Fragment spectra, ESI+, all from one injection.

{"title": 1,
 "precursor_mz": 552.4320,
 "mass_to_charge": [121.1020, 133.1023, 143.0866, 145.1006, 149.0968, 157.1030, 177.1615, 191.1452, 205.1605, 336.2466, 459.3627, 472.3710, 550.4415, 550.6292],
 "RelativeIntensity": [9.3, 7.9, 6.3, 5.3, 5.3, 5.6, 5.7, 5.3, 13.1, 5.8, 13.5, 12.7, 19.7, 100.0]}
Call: By mass alone: 149.0968 C10H13O+, 143.0866 C11H11+, 133.1023 C10H13+, 121.1020 C9H13+. No confident formula. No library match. Observed at 12.1 min.

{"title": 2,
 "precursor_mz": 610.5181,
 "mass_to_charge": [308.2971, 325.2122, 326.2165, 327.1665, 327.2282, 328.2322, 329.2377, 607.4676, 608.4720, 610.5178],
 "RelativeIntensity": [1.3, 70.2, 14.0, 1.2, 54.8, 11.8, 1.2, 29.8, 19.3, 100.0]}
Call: The ion is C38H69NNaO3+. This ion alone may not settle the call. Observed at 11.9 min.

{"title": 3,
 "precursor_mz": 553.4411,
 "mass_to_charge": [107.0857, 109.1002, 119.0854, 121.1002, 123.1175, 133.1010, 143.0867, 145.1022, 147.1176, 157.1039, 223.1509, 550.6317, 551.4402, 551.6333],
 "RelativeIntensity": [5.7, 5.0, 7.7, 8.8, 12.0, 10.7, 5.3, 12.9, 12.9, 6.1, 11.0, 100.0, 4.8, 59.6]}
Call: By mass alone: 147.1176 C11H15+, 145.1022 C11H13+, 143.0867 C11H11+, 123.1175 C9H15+, 119.0854 C9H11+, 107.0857 C8H11+. No confident formula. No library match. Observed at 12.9 min.

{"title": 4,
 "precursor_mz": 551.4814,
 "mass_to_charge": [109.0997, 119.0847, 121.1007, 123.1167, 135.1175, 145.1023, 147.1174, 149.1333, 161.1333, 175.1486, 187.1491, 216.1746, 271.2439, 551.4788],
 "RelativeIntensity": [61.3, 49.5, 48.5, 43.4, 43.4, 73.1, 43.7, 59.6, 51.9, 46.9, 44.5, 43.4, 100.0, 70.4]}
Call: Ion formula probably C36H64NaO2+. This ion alone may not settle the call. Observed at 11.4 min.
Fragment ions: 551.4788: C36H64NaO2+ (precursor) | 271.2439: C20H31+ | 187.1491: C14H19+ | 175.1486: C13H19+ | 161.1333: C12H17+ | 149.1333: C11H17+ | 147.1174: C11H15+ | 145.1023: C11H13+ | 135.1175: C10H15+ | 123.1167: C9H15+ | 121.1007: C9H13+

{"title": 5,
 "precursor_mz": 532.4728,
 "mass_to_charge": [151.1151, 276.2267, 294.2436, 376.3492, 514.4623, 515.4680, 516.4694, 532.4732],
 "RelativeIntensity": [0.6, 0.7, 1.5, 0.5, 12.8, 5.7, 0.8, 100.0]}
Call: C32H63NNaO3+; most likely C32H63NO3 as [M+Na]+. No structure assigned. Likely class: Sphingolipids. Observed at 11.6 min.
Fragment ions: 532.4732: C32H63NNaO3+ (precursor) | 514.4623: C32H61NNaO2+ (H2O lost) | 294.2436: C18H32NO2+

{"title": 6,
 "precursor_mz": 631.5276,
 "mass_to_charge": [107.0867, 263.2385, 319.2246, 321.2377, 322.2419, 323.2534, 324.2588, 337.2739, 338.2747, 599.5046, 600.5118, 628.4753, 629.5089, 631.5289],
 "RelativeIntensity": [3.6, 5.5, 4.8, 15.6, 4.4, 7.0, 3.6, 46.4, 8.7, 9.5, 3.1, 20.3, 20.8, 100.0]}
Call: Ion formula probably C38H72NaO5+. This ion alone may not settle the call. Observed at 11.6 min.

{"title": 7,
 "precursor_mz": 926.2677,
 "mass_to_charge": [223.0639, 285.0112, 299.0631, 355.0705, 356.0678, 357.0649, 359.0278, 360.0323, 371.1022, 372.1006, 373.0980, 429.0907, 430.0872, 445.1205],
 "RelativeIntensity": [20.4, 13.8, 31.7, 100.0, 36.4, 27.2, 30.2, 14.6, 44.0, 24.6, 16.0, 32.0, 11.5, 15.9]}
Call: Likely siloxane background ion. Observed at 11.4 min.

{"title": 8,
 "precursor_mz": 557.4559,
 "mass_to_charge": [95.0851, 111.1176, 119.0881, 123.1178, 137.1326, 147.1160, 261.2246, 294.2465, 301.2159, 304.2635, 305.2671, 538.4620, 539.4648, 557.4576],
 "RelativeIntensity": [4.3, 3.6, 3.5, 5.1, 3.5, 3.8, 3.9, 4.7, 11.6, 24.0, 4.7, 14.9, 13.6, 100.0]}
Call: By mass alone: 137.1326 C10H17+, 123.1178 C9H15+, 111.1176 C8H15+. No confident formula. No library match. Observed at 11.4 min.

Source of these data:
Source given for the study: food metagenome
Acquired on: maXis
Sample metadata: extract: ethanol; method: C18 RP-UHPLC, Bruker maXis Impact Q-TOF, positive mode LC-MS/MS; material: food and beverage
Project: Global Foodomics dataset 3500
Accession: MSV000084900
